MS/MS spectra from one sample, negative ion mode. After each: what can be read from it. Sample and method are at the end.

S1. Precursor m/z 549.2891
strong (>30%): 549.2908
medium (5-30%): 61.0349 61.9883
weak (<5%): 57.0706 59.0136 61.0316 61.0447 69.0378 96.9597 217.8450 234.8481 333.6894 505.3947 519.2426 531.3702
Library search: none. No formula scored well. Elutes at 797 s. Collision energy 30.

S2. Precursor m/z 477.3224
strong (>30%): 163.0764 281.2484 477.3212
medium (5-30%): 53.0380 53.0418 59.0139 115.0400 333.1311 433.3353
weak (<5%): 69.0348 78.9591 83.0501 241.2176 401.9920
Ion formula probably C28H45O6-. Elutes at 806 s. Collision energy 30.
Fragment ions: 477.3212 C28H45O6- precursor | 281.2484 C18H33O2- loss of C10H12O4 | 241.2176 C15H29O2- | 163.0764 C10H11O2- | 115.0400 C5H7O3- | 83.0501 C5H7O- | 69.0348 C4H5O- | 59.0139 C2H3O2-

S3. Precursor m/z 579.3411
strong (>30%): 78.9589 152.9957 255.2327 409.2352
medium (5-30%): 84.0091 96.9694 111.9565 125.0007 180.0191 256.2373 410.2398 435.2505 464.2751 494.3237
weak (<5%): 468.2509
The ion is C28H51O12-. A better scan would help confirm this. Some main peaks are unassigned, so the spectrum may be mixed. Elutes at 800 s. Collision energy 30.

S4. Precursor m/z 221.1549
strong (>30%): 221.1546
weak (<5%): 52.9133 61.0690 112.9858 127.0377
Ion formula probably C14H21O2-. Elutes at 805 s. Collision energy 30.

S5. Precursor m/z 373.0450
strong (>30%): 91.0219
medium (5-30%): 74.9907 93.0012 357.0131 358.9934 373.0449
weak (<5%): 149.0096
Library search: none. Ranked ion formulas (unconfirmed): C11H17O12S- 0.27. Elutes at 813 s. Collision energy 30.

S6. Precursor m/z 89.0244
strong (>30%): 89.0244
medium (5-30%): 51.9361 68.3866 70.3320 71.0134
The ion is C3H5O3-. A better scan would help confirm this. Elutes at 816 s. Collision energy 30.

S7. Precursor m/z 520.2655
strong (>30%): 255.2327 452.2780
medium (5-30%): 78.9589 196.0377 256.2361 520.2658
Probably LPE 16:0, C21H44NO7P, as [M-H+HCOONa]-. This ion alone may not settle the call. Elutes at 797 s. Collision energy 30.
Fragment ions: 520.2658 C22H44NNaO9P- precursor | 255.2327 C16H31O2- | 78.9589 O3P-

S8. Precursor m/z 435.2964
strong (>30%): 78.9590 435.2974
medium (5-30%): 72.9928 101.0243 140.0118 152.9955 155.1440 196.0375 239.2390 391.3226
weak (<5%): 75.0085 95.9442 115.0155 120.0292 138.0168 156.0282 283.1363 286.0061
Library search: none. No formula scored well. Elutes at 812 s. Collision energy 30.

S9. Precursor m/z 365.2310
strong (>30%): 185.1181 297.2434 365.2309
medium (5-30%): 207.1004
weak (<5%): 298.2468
Ion formula probably C19H34NaO5-. Likely class: Fatty Acyls. This ion alone may not settle the call. Elutes at 815 s. Collision energy 30.
Fragment ions: 365.2309 C19H34NaO5- precursor | 297.2434 C18H33O3- loss of CHNaO2 | 207.1004 C10H16NaO3- loss of C9H18O2 | 185.1181 C10H17O3- loss of C9H17NaO2

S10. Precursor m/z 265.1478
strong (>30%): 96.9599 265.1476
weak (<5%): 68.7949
Ion C12H25O4S-, likely [M-H]- of C12H26O4S; structure open. Likely class: Organic sulfuric acids and derivatives. A better scan would help confirm this. Elutes at 802 s. Collision energy 30.
Structure candidates for C12H26O4S [M-H]-, most likely first: Dodecyl sulfate, CCCCCCCCCCCCOS(=O)(=O)O (30%) | dodecan-5-yl hydrogen sulfate, CCCCCCCC(CCCC)OS(=O)(=O)O (4%) | dodecan-4-yl hydrogen sulfate, CCCCCCCCC(CCC)OS(=O)(=O)O (4%) | dodecan-6-yl hydrogen sulfate, CCCCCCC(CCCCC)OS(=O)(=O)O (3%) | other (59%)
Fragment ions: 265.1476 C12H25O4S- precursor | 96.9599 HO4S- loss of C12H24

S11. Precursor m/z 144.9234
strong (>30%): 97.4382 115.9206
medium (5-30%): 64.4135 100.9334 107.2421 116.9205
Likely inorganic or metal-containing ion. A better scan would help confirm this. Elutes at 804 s. Collision energy 30.

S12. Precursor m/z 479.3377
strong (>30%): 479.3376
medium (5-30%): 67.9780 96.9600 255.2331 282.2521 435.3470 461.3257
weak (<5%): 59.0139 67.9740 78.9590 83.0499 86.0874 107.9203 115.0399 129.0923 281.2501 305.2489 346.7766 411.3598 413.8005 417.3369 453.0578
Ion formula probably C28H47O6-. Elutes at 806 s. Collision energy 30.
Fragment ions: 479.3376 C28H47O6- precursor | 461.3257 C28H45O5- loss of H2O | 435.3470 C27H47O4- loss of CO2 | 417.3369 C27H45O3- loss of CH2O3 | 305.2489 C20H33O2- loss of C8H14O4 | 255.2331 C16H31O2- | 129.0923 C7H13O2- | 115.0399 C5H7O3- | 83.0499 C5H7O- | 59.0139 C2H3O2-

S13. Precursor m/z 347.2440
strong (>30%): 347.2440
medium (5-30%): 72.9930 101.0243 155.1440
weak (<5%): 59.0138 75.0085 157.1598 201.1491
[M-H]- of C18H36O6; probably 2-[2-[2-(2-decoxyethoxy)ethoxy]ethoxy]acetic acid, CCCCCCCCCCOCCOCCOCCOCC(=O)O or a near isomer. Likely class: Carboxylic acids and derivatives. Elutes at 810 s. Collision energy 30.
Structure candidates for C18H36O6 [M-H]-, most likely first: 2-[2-[2-(2-decoxyethoxy)ethoxy]ethoxy]acetic acid, CCCCCCCCCCOCCOCCOCCOCC(=O)O (71%) | other (29%)
Fragment ions: 347.2440 C18H35O6- precursor | 201.1491 C11H21O3- loss of C7H14O3 | 157.1598 C10H21O- loss of C8H14O5 | 155.1440 C10H19O- loss of C8H16O5 | 101.0243 C4H5O3- | 75.0085 C2H3O3- | 72.9930 C2HO3- | 59.0138 C2H3O2-

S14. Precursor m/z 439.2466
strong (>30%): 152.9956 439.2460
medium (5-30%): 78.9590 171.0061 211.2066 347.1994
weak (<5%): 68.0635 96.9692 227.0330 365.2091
Tentatively the lipid LPG O-14:1 (C20H41O8P, [M-H]-). Elutes at 803 s. Collision energy 30.
Fragment ions: 439.2460 C20H40O8P- precursor | 365.2091 C17H34O6P- loss of C3H6O2 | 347.1994 C17H32O5P- loss of C3H8O3 | 227.0330 C6H12O7P- | 211.2066 C14H27O- | 171.0061 C3H8O6P- | 152.9956 C3H6O5P- | 96.9692 H2O4P- | 78.9590 O3P-

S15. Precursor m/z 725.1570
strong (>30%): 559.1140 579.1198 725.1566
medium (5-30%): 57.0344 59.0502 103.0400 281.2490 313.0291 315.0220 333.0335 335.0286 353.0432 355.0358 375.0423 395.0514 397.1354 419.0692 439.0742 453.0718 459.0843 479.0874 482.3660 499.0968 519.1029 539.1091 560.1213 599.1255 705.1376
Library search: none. Ranked ion formulas (unconfirmed): C25H34N4O19P- 0.29. Elutes at 798 s. Collision energy 30.

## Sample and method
Acquired on: Thermo Scientific Q Exactive Plus
Repository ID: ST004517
